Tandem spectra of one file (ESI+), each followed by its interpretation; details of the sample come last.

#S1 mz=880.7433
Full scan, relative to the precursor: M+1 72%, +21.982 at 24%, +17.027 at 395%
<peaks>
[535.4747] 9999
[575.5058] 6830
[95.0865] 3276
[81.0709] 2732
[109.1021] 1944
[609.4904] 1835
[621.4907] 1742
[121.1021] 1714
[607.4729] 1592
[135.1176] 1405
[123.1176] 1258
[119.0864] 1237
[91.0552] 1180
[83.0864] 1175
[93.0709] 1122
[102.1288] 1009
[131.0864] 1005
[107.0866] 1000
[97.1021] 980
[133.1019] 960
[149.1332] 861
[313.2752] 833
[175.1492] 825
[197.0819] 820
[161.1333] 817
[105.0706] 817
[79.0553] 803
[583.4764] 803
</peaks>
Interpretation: Best ion formula, uncertain: C56H98NO6+. Eluted at 959 s. Energy setting: 25.
Peaks: m/z 79.0553 C6H7+; m/z 81.0709 C6H9+; m/z 83.0864 C6H11+; m/z 91.0552 C7H7+; m/z 93.0709 C7H9+; m/z 95.0865 C7H11+; m/z 97.1021 C7H13+; m/z 105.0706 C8H9+; m/z 107.0866 C8H11+; m/z 109.1021 C8H13+; m/z 119.0864 C9H11+; m/z 121.1021 C9H13+; m/z 123.1176 C9H15+; m/z 131.0864 C10H11+; m/z 133.1019 C10H13+; m/z 135.1176 C10H15+; m/z 149.1332 C11H17+; m/z 161.1333 C12H17+; m/z 175.1492 C13H19+; m/z 197.0819 C10H13O4+; m/z 313.2752 C19H37O3+; m/z 535.4747 C34H63O4+; m/z 583.4764 C38H63O4+; m/z 621.4907 C41H65O4+

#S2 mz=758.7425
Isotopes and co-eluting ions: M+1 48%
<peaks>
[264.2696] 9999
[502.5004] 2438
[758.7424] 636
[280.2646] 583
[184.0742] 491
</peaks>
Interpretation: Best ion formula, uncertain: C50H96NO3+. This ion alone may not settle the call. Eluted at 959 s. Energy setting: 25.

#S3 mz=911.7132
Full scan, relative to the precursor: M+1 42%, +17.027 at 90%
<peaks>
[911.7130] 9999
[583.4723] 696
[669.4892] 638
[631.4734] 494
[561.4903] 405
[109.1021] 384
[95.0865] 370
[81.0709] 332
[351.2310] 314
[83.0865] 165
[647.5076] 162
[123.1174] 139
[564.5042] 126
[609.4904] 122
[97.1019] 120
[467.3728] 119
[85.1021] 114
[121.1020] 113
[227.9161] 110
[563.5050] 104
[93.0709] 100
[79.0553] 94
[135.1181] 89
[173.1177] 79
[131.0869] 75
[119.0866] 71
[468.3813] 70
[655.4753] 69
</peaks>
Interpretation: Ion C58H96NaO6+, likely [M+Na]+ of C58H96O6; structure open. Class: Glycerolipids. Eluted at 961 s. Energy setting: 25.
Peaks: m/z 79.0553 C6H7+; m/z 81.0709 C6H9+; m/z 83.0865 C6H11+; m/z 85.1021 C6H13+; m/z 93.0709 C7H9+; m/z 95.0865 C7H11+; m/z 97.1019 C7H13+; m/z 109.1021 C8H13+; m/z 119.0866 C9H11+; m/z 121.1020 C9H13+; m/z 123.1174 C9H15+; m/z 131.0869 C10H11+; m/z 135.1181 C10H15+; m/z 563.5050 C34H68NaO4+; m/z 583.4723 C36H64NaO4+; m/z 631.4734 C40H64NaO4+; m/z 655.4753 C42H64NaO4+; m/z 669.4892 C43H66NaO4+; m/z 911.7130 C58H96NaO6+ precursor

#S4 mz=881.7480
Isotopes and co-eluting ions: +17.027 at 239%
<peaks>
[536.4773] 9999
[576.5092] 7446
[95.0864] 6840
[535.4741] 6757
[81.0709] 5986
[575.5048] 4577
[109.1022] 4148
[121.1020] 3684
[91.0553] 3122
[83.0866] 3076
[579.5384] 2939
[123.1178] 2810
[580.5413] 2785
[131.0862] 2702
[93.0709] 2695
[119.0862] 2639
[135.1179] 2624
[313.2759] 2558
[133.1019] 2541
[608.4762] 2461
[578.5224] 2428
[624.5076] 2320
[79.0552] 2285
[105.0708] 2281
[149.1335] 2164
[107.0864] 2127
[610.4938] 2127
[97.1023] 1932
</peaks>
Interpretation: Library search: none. Formula: undetermined. Fragments with one fitting formula: 149.1335 C11H17+, 135.1179 C10H15+, 133.1019 C10H13+, 131.0862 C10H11+, 123.1178 C9H15+, 121.1020 C9H13+, 119.0862 C9H11+, 109.1022 C8H13+, 107.0864 C8H11+, 105.0708 C8H9+, 97.1023 C7H13+, 95.0864 C7H11+, 93.0709 C7H9+, 91.0553 C7H7+, 83.0866 C6H11+, 81.0709 C6H9+, 79.0552 C6H7+. Eluted at 962 s. Energy setting: 25.

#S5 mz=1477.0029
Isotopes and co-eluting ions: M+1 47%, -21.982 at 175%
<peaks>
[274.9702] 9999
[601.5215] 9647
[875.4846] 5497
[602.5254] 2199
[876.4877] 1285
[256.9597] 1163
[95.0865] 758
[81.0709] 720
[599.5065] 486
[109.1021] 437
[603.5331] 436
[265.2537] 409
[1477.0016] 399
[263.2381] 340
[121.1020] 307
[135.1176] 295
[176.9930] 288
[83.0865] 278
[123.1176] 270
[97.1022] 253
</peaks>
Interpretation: Best ion formula, uncertain: C81H146NaO17P2+. What was isolated is the M+1 isotope of that ion. Eluted at 964 s. Energy setting: 25.

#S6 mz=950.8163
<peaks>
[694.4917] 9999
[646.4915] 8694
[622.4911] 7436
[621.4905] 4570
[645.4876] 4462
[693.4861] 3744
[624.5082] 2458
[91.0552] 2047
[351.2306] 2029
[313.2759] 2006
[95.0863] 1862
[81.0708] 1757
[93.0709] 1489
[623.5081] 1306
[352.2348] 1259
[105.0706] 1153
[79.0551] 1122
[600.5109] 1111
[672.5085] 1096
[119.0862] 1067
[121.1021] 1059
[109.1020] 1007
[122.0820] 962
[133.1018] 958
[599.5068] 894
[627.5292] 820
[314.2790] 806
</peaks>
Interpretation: Best ion formula, uncertain: C59H109NNaO6+. This ion alone may not settle the call. The spectrum may be mixed. Eluted at 967 s. Energy setting: 25.

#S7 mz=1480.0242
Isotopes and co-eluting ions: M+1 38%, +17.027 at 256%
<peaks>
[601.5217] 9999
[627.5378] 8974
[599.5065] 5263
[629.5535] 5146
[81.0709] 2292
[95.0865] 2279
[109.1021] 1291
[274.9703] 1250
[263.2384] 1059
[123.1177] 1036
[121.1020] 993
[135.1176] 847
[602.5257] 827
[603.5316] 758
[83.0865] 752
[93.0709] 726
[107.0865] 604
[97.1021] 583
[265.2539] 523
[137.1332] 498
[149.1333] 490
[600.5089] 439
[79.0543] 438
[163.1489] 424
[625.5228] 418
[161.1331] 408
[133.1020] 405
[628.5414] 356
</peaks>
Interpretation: Best ion formula, uncertain: C83H149O17P2+. Some main peaks are unassigned, so the spectrum may be mixed. Eluted at 969 s. Energy setting: 25.

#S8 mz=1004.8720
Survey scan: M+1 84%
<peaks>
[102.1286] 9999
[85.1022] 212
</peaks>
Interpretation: Best ion formula, uncertain: C65H114NO6+. Class: Glycerolipids. Eluted at 971 s. Energy setting: 25.

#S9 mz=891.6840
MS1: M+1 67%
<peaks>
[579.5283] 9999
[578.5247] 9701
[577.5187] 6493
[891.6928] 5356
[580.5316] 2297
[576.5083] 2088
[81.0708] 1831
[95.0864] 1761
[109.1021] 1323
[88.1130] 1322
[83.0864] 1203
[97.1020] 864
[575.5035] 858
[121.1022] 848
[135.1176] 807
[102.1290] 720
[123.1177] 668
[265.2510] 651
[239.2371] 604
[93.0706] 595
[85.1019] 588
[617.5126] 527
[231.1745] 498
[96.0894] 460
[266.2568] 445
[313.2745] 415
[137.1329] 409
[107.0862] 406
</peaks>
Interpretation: Ion formula C55H96KO6+; adduct and structure open. This ion alone may not settle the call. Eluted at 971 s. Energy setting: 25.

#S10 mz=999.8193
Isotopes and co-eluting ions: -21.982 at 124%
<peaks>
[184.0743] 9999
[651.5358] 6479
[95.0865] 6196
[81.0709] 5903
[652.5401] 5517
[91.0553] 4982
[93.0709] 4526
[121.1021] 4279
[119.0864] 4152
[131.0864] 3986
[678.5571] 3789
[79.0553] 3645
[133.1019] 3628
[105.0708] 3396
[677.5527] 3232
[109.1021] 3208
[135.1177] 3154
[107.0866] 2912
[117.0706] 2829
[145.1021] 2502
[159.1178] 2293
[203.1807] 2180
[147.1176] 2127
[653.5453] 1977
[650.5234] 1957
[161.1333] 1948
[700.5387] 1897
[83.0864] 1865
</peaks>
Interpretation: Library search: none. Formula: undetermined. Fragments with one fitting formula: 161.1333 C12H17+, 159.1178 C12H15+, 147.1176 C11H15+, 145.1021 C11H13+, 135.1177 C10H15+, 133.1019 C10H13+, 131.0864 C10H11+, 121.1021 C9H13+, 119.0864 C9H11+, 117.0706 C9H9+, 109.1021 C8H13+, 107.0866 C8H11+, 105.0708 C8H9+, 95.0865 C7H11+, 93.0709 C7H9+, 91.0553 C7H7+, 83.0864 C6H11+, 81.0709 C6H9+, 79.0553 C6H7+. Eluted at 975 s. Energy setting: 25.

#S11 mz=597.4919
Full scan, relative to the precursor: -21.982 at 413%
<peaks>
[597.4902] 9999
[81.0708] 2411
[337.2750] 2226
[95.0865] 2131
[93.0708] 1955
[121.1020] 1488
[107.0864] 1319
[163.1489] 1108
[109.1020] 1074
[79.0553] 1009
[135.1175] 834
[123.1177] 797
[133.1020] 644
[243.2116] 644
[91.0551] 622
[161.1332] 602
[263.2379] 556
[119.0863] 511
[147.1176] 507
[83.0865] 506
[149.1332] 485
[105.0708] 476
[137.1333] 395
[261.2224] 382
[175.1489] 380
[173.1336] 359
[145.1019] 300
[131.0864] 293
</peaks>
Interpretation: Best ion formula, uncertain: C39H65O4+. Eluted at 976 s. Energy setting: 25.
Peaks: m/z 79.0553 C6H7+; m/z 81.0708 C6H9+; m/z 83.0865 C6H11+; m/z 91.0551 C7H7+; m/z 93.0708 C7H9+; m/z 95.0865 C7H11+; m/z 105.0708 C8H9+; m/z 107.0864 C8H11+; m/z 109.1020 C8H13+; m/z 119.0863 C9H11+; m/z 121.1020 C9H13+; m/z 123.1177 C9H15+; m/z 131.0864 C10H11+; m/z 133.1020 C10H13+; m/z 135.1175 C10H15+; m/z 137.1333 C10H17+; m/z 145.1019 C11H13+; m/z 147.1176 C11H15+; m/z 149.1332 C11H17+; m/z 161.1332 C12H17+; m/z 163.1489 C12H19+; m/z 173.1336 C13H17+; m/z 175.1489 C13H19+; m/z 597.4902 C39H65O4+ precursor

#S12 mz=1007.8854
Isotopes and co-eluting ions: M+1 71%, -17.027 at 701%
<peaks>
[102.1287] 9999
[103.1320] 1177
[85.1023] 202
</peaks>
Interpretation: Best ion formula, uncertain: C65H116NO6+. What was isolated is the M+1 isotope of that ion. Eluted at 976 s. Energy setting: 25.

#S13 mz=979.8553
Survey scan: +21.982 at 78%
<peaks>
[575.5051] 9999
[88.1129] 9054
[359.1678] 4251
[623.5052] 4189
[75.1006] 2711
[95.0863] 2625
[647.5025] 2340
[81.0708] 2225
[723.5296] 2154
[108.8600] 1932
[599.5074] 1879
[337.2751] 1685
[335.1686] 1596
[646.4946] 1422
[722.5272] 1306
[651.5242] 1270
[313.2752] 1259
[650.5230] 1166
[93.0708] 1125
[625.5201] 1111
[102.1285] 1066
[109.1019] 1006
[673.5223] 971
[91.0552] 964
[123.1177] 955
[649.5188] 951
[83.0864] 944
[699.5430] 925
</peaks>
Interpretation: Ion formula C63H112NO6+; adduct and structure open. What was isolated is the M+1 isotope of that ion. Eluted at 984 s. Energy setting: 25.

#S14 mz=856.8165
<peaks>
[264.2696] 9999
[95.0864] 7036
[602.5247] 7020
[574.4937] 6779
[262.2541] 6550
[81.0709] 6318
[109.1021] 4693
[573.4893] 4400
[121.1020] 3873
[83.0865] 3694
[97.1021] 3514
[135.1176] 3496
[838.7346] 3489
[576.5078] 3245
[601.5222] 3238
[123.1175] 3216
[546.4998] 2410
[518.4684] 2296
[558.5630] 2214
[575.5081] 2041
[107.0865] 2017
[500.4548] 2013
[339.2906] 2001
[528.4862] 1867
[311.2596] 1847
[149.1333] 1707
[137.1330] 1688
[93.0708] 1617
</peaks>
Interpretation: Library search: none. Formula: undetermined. Fragments with one fitting formula: 149.1333 C11H17+, 137.1330 C10H17+, 135.1176 C10H15+, 123.1175 C9H15+, 121.1020 C9H13+, 109.1021 C8H13+, 107.0865 C8H11+, 97.1021 C7H13+, 95.0864 C7H11+, 93.0708 C7H9+, 83.0865 C6H11+, 81.0709 C6H9+. Eluted at 987 s. Energy setting: 25.

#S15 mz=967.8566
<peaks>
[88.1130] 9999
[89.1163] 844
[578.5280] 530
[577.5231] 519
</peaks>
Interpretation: Best ion formula, uncertain: C62H112NO6+. What was isolated is the M+1 isotope of that ion. Eluted at 988 s. Energy setting: 25.

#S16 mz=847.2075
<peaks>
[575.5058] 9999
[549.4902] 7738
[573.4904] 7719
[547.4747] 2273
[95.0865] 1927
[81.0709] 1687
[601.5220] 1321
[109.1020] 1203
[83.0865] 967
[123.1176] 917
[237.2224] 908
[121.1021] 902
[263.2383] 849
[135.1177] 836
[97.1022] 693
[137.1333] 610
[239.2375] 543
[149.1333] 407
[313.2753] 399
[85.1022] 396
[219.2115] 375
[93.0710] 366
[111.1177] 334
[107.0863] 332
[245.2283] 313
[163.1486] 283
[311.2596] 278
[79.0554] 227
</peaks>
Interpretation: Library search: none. Formula: undetermined. Fragments with one fitting formula: 137.1333 C10H17+, 135.1177 C10H15+, 123.1176 C9H15+, 121.1021 C9H13+, 109.1020 C8H13+, 97.1022 C7H13+, 95.0865 C7H11+, 83.0865 C6H11+, 81.0709 C6H9+. The spectrum may be mixed. Eluted at 989 s. Energy setting: 25.

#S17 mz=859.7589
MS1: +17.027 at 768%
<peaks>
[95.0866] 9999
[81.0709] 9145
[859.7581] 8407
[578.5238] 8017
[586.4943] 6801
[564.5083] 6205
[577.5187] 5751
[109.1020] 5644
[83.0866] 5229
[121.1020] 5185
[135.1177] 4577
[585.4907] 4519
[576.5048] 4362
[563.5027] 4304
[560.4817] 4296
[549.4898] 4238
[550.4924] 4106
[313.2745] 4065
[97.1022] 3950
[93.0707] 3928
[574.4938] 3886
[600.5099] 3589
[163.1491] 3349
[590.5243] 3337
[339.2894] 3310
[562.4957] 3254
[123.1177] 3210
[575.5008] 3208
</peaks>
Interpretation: Best ion formula, uncertain: C54H100NO6+. What was isolated is the M+1 isotope of that ion. Eluted at 989 s. Energy setting: 25.

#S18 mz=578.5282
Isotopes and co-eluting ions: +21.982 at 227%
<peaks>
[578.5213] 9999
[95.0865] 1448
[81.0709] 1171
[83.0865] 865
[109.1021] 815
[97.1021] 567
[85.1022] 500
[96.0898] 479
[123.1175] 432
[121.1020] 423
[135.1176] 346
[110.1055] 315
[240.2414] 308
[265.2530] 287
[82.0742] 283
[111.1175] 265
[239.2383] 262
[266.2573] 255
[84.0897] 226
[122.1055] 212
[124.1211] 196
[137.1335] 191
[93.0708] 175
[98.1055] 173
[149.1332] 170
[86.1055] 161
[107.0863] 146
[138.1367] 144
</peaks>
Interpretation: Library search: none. Formula candidates: C35H68N3O3+ 0.35. Fragments with one fitting formula: 149.1332 C11H17+, 137.1335 C10H17+, 135.1176 C10H15+, 123.1175 C9H15+, 121.1020 C9H13+, 111.1175 C8H15+, 109.1021 C8H13+, 107.0863 C8H11+, 97.1021 C7H13+, 95.0865 C7H11+, 93.0708 C7H9+, 85.1022 C6H13+, 83.0865 C6H11+, 81.0709 C6H9+. Eluted at 990 s. Energy setting: 25.

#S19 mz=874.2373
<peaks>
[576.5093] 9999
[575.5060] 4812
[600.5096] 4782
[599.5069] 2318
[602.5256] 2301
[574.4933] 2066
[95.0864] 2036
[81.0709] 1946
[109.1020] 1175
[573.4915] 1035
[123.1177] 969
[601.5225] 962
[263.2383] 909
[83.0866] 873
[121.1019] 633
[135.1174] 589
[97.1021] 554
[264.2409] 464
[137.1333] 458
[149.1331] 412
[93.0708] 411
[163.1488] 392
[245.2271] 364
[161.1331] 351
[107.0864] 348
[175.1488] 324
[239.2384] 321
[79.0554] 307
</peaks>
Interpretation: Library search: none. Formula: undetermined. Fragments with one fitting formula: 135.1174 C10H15+, 123.1177 C9H15+, 121.1019 C9H13+, 109.1020 C8H13+, 97.1021 C7H13+, 95.0864 C7H11+, 83.0866 C6H11+, 81.0709 C6H9+. Eluted at 990 s. Energy setting: 25.

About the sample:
MS platform: Thermo Q Exactive Plus Orbitrap
Method: positive mode, reversed phase C18
Run type: pooled QC
This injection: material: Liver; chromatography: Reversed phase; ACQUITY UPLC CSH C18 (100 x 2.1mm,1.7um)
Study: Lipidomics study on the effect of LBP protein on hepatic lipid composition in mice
